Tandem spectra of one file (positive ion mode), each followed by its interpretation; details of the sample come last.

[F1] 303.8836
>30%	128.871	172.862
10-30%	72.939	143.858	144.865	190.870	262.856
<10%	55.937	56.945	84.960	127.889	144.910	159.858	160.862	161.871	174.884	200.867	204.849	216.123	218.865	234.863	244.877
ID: Reads as inorganic or metal-containing ion. Retention 2412 s.

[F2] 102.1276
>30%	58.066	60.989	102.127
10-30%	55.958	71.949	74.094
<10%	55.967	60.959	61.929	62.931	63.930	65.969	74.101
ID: Likely formula C6H15N ([M+H]+, ion C6H16N+). Retention 2414 s.

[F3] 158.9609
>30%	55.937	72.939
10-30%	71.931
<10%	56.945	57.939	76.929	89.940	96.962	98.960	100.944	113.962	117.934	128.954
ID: Reads as inorganic or metal-containing ion. Retention 2414 s.

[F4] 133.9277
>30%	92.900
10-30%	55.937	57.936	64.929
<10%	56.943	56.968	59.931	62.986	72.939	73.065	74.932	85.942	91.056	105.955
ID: Reads as inorganic or metal-containing ion. Retention 2415 s.

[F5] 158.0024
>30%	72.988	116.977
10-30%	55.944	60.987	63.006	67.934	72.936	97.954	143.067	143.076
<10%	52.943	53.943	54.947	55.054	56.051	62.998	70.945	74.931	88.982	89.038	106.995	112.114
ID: Reads as inorganic or metal-containing ion. Retention 2415 s.

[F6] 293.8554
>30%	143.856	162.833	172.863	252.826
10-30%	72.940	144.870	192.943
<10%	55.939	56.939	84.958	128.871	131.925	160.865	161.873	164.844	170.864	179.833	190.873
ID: Reads as inorganic or metal-containing ion. Retention 2416 s.

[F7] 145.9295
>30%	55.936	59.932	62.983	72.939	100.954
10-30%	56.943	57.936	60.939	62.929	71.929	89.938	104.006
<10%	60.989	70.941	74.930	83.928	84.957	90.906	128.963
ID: Reads as inorganic or metal-containing ion. Retention 2417 s.

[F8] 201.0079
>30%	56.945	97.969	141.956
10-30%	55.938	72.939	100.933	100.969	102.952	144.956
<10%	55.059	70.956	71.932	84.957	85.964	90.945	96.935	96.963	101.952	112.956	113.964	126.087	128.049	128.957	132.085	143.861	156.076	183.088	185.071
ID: Reads as inorganic or metal-containing ion. Retention 2417 s.

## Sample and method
Source given for the study: vinegar
Acquired on: Agilent 5977B,  TripleTOF5600
Material: commercial vinegar
Data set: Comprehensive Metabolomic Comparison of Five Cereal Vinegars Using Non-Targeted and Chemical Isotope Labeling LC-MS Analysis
Tags: GC-MS, LC-MS
Repository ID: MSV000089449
